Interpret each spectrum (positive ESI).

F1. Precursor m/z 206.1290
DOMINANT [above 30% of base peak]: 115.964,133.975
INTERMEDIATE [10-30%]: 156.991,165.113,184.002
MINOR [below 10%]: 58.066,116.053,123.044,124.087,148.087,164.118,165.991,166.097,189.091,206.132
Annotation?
Fragments with one fitting formula: 165.113 C8H13N4+, 164.118 C9H14N3+, 124.087 C6H10N3+, 58.066 C3H8N+. Observed at 5.3 min.

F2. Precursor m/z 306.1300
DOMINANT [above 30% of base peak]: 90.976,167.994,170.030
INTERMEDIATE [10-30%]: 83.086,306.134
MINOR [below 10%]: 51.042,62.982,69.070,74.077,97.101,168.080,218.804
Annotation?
Fragments with one fitting formula: 97.101 C7H13+, 83.086 C6H11+, 69.070 C5H9+. Observed at 5.7 min.

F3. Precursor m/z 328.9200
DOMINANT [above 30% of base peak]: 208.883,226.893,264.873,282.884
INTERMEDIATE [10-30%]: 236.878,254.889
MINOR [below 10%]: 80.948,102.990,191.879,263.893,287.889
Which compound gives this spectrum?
Likely inorganic or metal-containing ion. Confidence 0.80. Observed at 6.0 min.

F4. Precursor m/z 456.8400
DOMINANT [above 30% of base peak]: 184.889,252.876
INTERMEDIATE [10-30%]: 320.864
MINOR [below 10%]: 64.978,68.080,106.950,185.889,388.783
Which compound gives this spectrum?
Likely inorganic or metal-containing ion. Confidence 0.80. Observed at 5.9 min.

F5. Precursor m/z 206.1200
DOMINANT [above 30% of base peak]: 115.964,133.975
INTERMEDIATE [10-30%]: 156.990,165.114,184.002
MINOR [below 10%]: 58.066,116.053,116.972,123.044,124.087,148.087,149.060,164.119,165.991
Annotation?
Fragments with one fitting formula: 58.066 C3H8N+. Observed at 5.4 min.

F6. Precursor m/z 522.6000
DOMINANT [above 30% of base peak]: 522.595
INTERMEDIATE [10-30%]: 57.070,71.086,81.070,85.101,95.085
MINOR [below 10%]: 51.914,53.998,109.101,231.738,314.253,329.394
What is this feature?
The ion is C36H76N+. Observed at 5.1 min.

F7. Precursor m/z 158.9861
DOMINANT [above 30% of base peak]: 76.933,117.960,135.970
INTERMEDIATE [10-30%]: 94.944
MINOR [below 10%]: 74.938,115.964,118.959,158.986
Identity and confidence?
Likely inorganic or metal-containing ion. Confidence 0.80. Observed at 6.0 min.

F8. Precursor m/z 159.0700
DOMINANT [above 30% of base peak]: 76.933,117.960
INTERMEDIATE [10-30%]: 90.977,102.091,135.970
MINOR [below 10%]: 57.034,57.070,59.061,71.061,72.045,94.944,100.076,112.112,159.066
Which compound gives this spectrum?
Likely inorganic or metal-containing ion. Confidence 0.80. Observed at 5.9 min.

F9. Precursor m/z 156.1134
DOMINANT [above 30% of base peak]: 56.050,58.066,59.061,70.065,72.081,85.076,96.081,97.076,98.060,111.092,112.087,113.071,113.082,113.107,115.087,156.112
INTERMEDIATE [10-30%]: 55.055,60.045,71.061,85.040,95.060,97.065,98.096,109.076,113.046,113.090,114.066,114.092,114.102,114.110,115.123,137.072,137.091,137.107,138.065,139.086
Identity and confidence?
Tentative composition C7H14N3O+. Confidence 0.83. Observed at 5.8 min.
Peak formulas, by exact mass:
  156.112: C7H14N3O+ precursor
  139.086: C7H11N2O+ (NH3 lost)
  115.087: C5H11N2O+ (C2H3N lost)
  114.102: C5H12N3+ (C2H2O lost)
  114.092: C6H12NO+ (CH2N2 lost)
  114.066: C4H8N3O+ (C3H6 lost)
  113.107: C6H13N2+ (HNCO lost)
  113.071: C5H9N2O+ (C2H5N lost)
  112.087: C5H10N3+ (C2H4O lost)
  111.092: C6H11N2+ (CH3NO lost)
  109.076: C6H9N2+ (CH5NO lost)
  98.096: C6H12N+ (CH2N2O lost)
  98.060: C5H8NO+ (C2H6N2 lost)
  97.076: C5H9N2+ (C2H5NO lost)
  97.065: C6H9O+ (CH5N3 lost)
  96.081: C6H10N+ (CH4N2O lost)
  95.060: C5H7N2+ (C2H7NO lost)
  85.076: C4H9N2+ (C3H5NO lost)
  85.040: C3H5N2O+ (C4H9N lost)
  72.081: C4H10N+ (C3H4N2O lost)
  71.061: C3H7N2+ (C4H7NO lost)
  70.065: C4H8N+ (C3H6N2O lost)
  60.045: C2H6NO+ (C5H8N2 lost)
  59.061: C2H7N2+ (C5H7NO lost)
  58.066: C3H8N+ (C4H6N2O lost)
  56.050: C3H6N+ (C4H8N2O lost)
  55.055: C4H7+ (C3H7N3O lost)

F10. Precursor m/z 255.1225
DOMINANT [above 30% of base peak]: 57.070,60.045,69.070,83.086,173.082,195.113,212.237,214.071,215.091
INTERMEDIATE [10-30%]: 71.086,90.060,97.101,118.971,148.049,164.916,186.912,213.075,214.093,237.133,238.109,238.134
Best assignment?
Neutral losses: C3H6 to 213.075. Fragments with one fitting formula: 173.082 C9H9N4+, 97.101 C7H13+, 83.086 C6H11+, 71.086 C5H11+, 69.070 C5H9+, 60.045 C2H6NO+, 57.070 C4H9+. Observed at 5.9 min.

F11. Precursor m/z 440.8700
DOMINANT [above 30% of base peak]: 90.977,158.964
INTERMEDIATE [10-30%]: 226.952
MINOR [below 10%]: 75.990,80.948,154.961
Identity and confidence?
Likely inorganic or metal-containing ion. Confidence 0.80. Observed at 5.9 min.

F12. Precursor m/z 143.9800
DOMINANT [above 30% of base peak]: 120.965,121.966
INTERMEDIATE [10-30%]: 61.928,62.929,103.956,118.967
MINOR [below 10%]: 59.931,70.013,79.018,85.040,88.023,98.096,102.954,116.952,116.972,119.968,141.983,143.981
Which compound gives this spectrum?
Likely inorganic or metal-containing ion. Confidence 0.80. Observed at 6.0 min.

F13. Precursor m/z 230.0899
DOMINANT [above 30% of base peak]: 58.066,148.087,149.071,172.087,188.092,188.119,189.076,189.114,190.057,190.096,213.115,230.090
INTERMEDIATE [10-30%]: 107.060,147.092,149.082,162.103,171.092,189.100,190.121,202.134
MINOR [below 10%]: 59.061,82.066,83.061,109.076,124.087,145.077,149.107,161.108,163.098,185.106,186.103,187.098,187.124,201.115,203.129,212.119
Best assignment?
Tentative composition C10H13N3NaO2+. This ion alone may not settle the call. Confidence 0.61. Observed at 5.8 min.
Peak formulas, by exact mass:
  230.090: C10H13N3NaO2+ precursor
  189.076: C9H12NNaO2+•
  188.092: C9H13N2NaO+•
  172.087: C10H10N3+ (H3NaO2 lost)
  162.103: C9H12N3+ (CHNaO2 lost)
  161.108: C10H13N2+ (NNaO2 lost)
  149.107: C9H13N2+ (CNNaO2 lost)
  149.071: C8H9N2O+ (C2H4NNaO lost)
  148.087: C8H10N3+ (C2H3NaO2 lost)
  147.092: C9H11N2+ (CH2NNaO2 lost)
  145.077: C9H9N2+ (CH4NNaO2 lost)
  124.087: C6H10N3+ (C4H3NaO2 lost)
  109.076: C6H9N2+ (C4H4NNaO2 lost)
  107.060: C6H7N2+ (C4H6NNaO2 lost)
  83.061: C4H7N2+ (C6H6NNaO2 lost)
  82.066: C5H8N+ (C5H5N2NaO2 lost)
  59.061: C2H7N2+ (C8H6NNaO2 lost)
  58.066: C3H8N+ (C7H5N2NaO2 lost)

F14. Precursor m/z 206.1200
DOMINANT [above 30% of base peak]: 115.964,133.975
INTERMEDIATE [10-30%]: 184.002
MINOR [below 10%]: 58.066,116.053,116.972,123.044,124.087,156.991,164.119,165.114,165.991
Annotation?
Fragments with one fitting formula: 58.066 C3H8N+. Observed at 4.9 min.

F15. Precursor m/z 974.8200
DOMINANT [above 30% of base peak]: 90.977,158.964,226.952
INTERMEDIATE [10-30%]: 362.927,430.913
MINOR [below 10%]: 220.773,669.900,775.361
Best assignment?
Reads as salt cluster ion (C14H10O24F6Na13+). Confidence 0.88. Observed at 5.9 min.

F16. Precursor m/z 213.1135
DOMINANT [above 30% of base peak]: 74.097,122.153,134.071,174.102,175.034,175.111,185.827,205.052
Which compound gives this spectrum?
The ion is C12H13N4+. This ion alone may not settle the call. Observed at 5.0 min.

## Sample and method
Mass spectrometer: Q Exactive
Study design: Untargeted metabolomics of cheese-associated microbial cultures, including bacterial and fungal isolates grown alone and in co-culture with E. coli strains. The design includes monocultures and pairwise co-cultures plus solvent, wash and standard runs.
Method: C18 RP-UHPLC positive, Q Exactive
Run type: blank
Project: cheese cultures - Jan 2018
Repository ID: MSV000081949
